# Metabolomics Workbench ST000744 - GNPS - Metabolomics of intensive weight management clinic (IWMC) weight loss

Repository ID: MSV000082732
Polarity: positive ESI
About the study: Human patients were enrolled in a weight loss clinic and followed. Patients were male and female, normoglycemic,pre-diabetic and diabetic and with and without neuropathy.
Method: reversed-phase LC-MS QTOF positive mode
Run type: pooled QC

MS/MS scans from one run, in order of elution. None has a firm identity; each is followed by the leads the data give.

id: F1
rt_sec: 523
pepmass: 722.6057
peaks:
  59.0622: 3
  121.1070: 1
  123.1156: 1
  135.1160: 3
  147.1155: 4
  161.1302: 3
  189.1623: 1
  233.2289: 2
  243.2094: 2
  259.2380: 1
  283.2057: 1
  301.2100: 4
  319.2250: 5  # C20H31O3+
  337.2439: 3
  369.3513: 100  # C27H45+
  370.3514: 2
  371.3433: 2
  579.3686: 2
  607.5727: 2
  635.5602: 2
  663.4540: 1
  669.5690: 4
  687.5679: 6  # C47H75O3+ loss of H2O + NH3
  687.5905: 2
  705.5006: 11
  705.5339: 2
  705.5824: 6  # C47H77O4+ loss of NH3
  705.6657: 1
Result: Likely the lipid CE 20:4;O2 (C47H76O4, [M+NH4]+). (p = 0.85)

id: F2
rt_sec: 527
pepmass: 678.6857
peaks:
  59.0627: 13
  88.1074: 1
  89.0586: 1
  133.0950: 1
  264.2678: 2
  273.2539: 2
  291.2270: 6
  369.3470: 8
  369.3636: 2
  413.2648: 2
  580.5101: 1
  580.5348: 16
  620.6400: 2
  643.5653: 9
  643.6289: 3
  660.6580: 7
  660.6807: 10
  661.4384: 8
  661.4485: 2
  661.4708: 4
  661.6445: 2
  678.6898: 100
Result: Reads as inorganic or metal-containing ion. A better scan would help confirm this. (p = 0.78)

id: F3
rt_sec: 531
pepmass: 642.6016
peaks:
  313.2704: 2
  341.3046: 19  # C21H41O3+
  369.3353: 2
  607.5660: 100  # C39H75O4+ loss of H2O + NH3
  625.5714: 1
  625.5938: 1
  642.6092: 22  # C39H80NO5+ (precursor)
Result: Ion formula probably C39H80NO5+.

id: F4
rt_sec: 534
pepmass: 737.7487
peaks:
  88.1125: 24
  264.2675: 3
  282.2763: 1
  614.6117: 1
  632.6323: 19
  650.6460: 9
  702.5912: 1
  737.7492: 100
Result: By mass alone: 88.1125 C5H14N+. Ranked ion formulas (unconfirmed): C47H97N2O3+ (score 0.36, explains 57%). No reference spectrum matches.

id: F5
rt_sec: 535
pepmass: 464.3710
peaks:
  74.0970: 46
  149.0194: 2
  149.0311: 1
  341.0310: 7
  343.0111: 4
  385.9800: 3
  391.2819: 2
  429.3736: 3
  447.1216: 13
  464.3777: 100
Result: By mass alone: 74.0970 C4H12N+. Ranked ion formulas (unconfirmed): C28H50NO4+ (score 0.13, explains 37%). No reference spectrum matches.

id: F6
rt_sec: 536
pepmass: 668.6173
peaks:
  339.2950: 10
  341.3126: 1
  369.3400: 13
  397.3747: 2
  633.5792: 100  # C41H77O4+ loss of H2O + NH3
  650.6557: 4
  651.5879: 1
  668.6216: 49  # C41H82NO5+ (precursor)
Result: Ion C41H82NO5+, likely [M+NH4]+ of C41H78O5; structure open. Likely class: Glycerolipids. A better scan would help confirm this. (p = 0.90)

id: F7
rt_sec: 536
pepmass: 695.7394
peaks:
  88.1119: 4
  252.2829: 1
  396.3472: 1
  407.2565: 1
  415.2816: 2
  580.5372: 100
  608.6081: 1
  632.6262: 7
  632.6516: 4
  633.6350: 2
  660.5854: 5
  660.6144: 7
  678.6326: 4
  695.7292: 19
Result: Reads as inorganic or metal-containing ion. (p = 0.80)

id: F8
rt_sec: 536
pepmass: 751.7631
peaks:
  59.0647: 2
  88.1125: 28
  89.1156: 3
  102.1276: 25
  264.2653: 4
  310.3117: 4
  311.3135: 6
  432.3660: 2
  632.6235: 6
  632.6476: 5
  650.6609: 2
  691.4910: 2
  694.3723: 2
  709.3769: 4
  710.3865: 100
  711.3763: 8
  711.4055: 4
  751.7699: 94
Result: By mass alone: 102.1276 C6H16N+, 88.1125 C5H14N+. No confident formula. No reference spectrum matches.

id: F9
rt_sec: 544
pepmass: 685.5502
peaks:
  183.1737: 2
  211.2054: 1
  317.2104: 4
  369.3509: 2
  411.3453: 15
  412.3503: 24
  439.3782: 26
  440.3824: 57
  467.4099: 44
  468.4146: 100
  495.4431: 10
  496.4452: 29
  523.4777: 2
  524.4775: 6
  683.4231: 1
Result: Ion formula probably C45H74NaO3+. This ion alone may not settle the call. Some main peaks are unassigned, so the spectrum may be mixed.

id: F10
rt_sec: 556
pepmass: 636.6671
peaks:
  268.3005: 19  # C18H38N+
  286.3105: 3  # C18H40NO+
  296.3336: 1
  368.3884: 9  # C24H50NO+
  618.6561: 28  # C42H84NO+ loss of H2O
  619.6489: 1
  636.6663: 100  # C42H86NO2+ (precursor)
Result: Tentatively N-[(2S,3R)-3-hydroxyoctadecan-2-yl]tetracosanamide, CCCCCCCCCCCCCCCCCCCCCCCC(=O)NC(C)C(O)CCCCCCCCCCCCCCC or a related isomer (C42H85NO2, [M+H]+). (p = 0.53).
Possible structures for C42H85NO2 [M+H]+ (probability): N-[(2S,3R)-3-hydroxyoctadecan-2-yl]tetracosanamide, CCCCCCCCCCCCCCCCCCCCCCCC(=O)NC(C)C(O)CCCCCCCCCCCCCCC 0.53 | N-(1-hydroxyoctadecan-2-yl)tetracosanamide, CCCCCCCCCCCCCCCCCCCCCCCC(=O)NC(CO)CCCCCCCCCCCCCCCC 0.05 | none of these 0.42

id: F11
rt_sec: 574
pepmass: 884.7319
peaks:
  261.2281: 3
  313.2751: 3
  549.4824: 7
  571.4930: 6  # C34H67O6+
  573.4867: 54  # C37H65O4+
  575.5023: 100  # C37H67O4+
  577.5193: 18  # C37H69O4+
  585.4504: 3
  587.4722: 3
  597.4798: 4
  599.5043: 16  # C39H67O4+
  600.5118: 15  # C39H68O4+•
  601.5196: 13  # C39H69O4+
  602.5339: 4
  605.5411: 3
  606.5498: 5
  613.4662: 6
  625.5066: 3
  849.6839: 5
  866.7743: 11
  867.7012: 36  # C55H95O7+ loss of NH3
Result: Ion formula probably C55H98NO7+.

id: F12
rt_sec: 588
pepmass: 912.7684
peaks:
  88.1126: 1
  337.2736: 1
  339.2899: 2
  575.5013: 2
  577.5164: 3  # C37H69O4+
  597.4901: 1
  599.5042: 3  # C39H67O4+
  601.5180: 63  # C39H69O4+
  603.5336: 31  # C39H71O4+
  613.4807: 4  # C39H65O5+
  615.5017: 3  # C39H67O5+
  625.5218: 3  # C41H69O4+
  877.7368: 2
  895.7397: 20  # C57H99O7+ loss of NH3
  912.7679: 100  # C57H102NO7+ (precursor)
Result: Ion formula probably C57H102NO7+.

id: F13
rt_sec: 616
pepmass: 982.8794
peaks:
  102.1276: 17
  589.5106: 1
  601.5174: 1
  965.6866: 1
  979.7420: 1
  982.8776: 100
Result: Ion formula probably C63H116NO6+. Likely class: Glycerolipids. (p = 0.72)

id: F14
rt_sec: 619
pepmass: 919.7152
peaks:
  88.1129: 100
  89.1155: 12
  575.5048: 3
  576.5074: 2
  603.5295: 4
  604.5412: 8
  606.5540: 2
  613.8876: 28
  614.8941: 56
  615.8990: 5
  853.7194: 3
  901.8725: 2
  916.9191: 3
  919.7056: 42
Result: Ion formula probably C57H100KO6+. This ion alone may not settle the call.

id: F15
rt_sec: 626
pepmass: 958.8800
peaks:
  59.0631: 1
  88.1133: 4
  102.1285: 12
  577.5125: 1
  601.5197: 1  # C39H69O4+
  940.8967: 1
  958.8707: 100  # C61H116NO6+ (precursor)
Result: Ion formula probably C61H116NO6+. (p = 0.59)

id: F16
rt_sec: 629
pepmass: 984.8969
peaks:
  88.1116: 2
  102.1271: 14
  589.5107: 1
  601.5018: 1
  602.5059: 1
  603.5364: 1
  883.7792: 1  # C57H103O6+
  931.7762: 4
  984.8854: 100  # C63H118NO6+ (precursor)
Result: Ion formula probably C63H118NO6+. Likely class: Glycerolipids. (p = 0.87)

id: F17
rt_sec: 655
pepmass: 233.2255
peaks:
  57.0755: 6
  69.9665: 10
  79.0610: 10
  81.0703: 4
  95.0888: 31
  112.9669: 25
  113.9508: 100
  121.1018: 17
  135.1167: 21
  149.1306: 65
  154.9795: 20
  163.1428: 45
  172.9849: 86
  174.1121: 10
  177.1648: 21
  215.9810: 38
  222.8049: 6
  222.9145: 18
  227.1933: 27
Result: By mass alone: 135.1167 C10H15+, 121.1018 C9H13+. No confident formula. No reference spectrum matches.

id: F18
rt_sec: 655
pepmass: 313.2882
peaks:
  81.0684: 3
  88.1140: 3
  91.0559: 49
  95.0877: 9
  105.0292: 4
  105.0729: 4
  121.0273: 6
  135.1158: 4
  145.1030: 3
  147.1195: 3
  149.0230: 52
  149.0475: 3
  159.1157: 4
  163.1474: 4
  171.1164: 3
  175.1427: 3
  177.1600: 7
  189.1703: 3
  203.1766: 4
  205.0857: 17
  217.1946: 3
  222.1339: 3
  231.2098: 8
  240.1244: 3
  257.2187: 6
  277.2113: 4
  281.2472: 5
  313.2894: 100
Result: By mass alone: 171.1164 C13H15+, 163.1474 C12H19+. No confident formula. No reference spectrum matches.

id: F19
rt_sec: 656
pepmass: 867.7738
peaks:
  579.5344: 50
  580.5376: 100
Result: Ion formula C55H104NaO5+; adduct and structure open. This ion alone may not settle the call.
